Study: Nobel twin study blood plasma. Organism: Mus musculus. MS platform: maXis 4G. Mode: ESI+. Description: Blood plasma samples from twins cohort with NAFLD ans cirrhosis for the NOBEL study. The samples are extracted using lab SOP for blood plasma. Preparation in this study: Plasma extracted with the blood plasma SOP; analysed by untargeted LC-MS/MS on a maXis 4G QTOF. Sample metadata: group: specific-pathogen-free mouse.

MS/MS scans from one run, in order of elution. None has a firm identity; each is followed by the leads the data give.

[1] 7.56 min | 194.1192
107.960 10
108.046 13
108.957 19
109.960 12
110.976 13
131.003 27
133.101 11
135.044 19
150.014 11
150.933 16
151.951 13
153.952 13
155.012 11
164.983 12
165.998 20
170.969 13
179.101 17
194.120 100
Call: Ion formula probably C11H16NO2+. This scan alone may not settle the call. Much of the strong signal is not assigned to this ion.

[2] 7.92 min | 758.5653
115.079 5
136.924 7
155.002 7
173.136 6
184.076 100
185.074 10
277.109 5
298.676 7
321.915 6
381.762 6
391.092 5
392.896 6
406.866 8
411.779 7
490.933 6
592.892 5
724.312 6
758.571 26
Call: [M+H]+ of PC 34:2, C42H80NO8P. This scan alone may not settle the call. Confidence 0.93.
Peak assignments: 758.571 precursor; 277.109 C15H17O5+; 184.076 C5H15NO4P+

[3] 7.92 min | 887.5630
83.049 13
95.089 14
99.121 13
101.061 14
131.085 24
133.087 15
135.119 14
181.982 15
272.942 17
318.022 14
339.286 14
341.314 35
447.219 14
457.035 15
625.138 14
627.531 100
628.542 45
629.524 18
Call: Likely the lipid PI 38:4 (C47H83O13P, [M+H]+).

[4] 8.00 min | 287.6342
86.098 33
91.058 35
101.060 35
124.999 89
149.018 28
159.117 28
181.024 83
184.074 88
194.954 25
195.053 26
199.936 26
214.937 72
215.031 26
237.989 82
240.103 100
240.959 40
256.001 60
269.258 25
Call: No confident formula. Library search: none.

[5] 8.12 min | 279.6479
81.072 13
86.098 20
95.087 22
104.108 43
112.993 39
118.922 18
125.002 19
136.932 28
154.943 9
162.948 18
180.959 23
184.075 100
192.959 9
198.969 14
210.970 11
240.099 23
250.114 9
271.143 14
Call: No confident formula. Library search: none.

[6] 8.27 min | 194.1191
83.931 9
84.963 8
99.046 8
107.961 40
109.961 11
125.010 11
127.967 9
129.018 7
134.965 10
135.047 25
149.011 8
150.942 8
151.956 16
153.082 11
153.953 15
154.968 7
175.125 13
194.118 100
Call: Ion formula probably C11H16NO2+. This scan alone may not settle the call. Much of the strong signal is not assigned to this ion.

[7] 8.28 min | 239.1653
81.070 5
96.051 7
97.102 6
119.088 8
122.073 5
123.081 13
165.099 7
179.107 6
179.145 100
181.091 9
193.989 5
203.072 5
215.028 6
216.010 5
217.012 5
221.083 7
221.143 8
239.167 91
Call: Ion formula probably C14H23O3+. Confidence 0.56.
Peak assignments: 239.167 precursor; 179.145 C12H19O+; 123.081 C8H11O+; 97.102 C7H13+; 81.070 C6H9+
Chance of each structure for C14H22O3 [M+H]+: (4-acetyl-1,7,7-trimethyl-2-bicyclo[2.2.1]heptanyl) acetate, CC(=O)OC1CC2(C(C)=O)CCC1(C)C2(C)C, p=0.10; [(4Z,9E)-11-oxododeca-4,9-dien-4-yl] acetate, CCCC(=CCCCC=CC(C)=O)OC(C)=O, p=0.04; COC1=C2CCCCC2(C)CCC1OC(C)=O, p=0.04; other, p=0.82

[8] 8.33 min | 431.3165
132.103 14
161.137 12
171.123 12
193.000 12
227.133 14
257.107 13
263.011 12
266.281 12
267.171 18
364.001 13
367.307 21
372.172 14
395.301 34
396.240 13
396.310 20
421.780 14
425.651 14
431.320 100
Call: Ion formula C27H43O4+; adduct and structure open. This scan alone may not settle the call. Much of the strong signal is not assigned to this ion.

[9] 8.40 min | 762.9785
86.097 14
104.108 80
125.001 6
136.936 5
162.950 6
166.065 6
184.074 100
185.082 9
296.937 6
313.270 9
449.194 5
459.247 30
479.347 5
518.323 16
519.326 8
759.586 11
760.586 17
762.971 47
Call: No confident formula. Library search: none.

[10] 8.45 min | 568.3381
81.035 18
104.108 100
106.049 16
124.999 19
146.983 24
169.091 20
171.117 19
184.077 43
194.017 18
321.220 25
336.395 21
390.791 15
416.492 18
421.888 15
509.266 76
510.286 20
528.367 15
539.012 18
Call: Tentatively the lipid LPC 20:3 (C28H52NO7P, [M+Na]+). Confidence 0.56.
Peak assignments: 509.266 C25H43NaO7P+; 321.220 C16H34O4P+; 184.077 C12H10NO+; 169.091 C12H11N+•; 146.983 C2H5NaO4P+; 104.108 C5H14NO+; 81.035 C5H5O+

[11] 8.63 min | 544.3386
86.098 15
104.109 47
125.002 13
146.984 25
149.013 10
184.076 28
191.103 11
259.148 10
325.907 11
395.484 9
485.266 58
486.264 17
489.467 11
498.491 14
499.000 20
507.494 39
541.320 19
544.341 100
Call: Likely the lipid LPC 18:1 (C26H52NO7P, [M+Na]+).

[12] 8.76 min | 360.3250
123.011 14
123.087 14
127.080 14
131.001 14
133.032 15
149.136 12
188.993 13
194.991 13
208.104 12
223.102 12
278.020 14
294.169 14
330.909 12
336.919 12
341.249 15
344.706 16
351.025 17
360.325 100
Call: Ion formula probably C22H43NNaO+. This ion alone may not settle the call. Much of the strong signal is not assigned to this ion.

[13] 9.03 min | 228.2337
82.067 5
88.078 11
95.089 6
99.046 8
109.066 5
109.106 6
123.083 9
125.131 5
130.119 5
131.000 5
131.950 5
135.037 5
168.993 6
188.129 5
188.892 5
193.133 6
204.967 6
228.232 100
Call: Ion formula probably C14H30NO+. This spectrum alone may not be enough to confirm it.

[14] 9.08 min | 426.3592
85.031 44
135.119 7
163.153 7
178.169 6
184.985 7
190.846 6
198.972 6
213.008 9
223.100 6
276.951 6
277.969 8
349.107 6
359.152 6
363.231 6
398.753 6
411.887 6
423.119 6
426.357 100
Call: No confident formula. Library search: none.

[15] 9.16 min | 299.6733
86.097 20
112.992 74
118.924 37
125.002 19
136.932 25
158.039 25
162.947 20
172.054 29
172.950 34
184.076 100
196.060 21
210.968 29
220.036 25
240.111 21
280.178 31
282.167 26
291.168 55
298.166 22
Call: No confident formula. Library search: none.
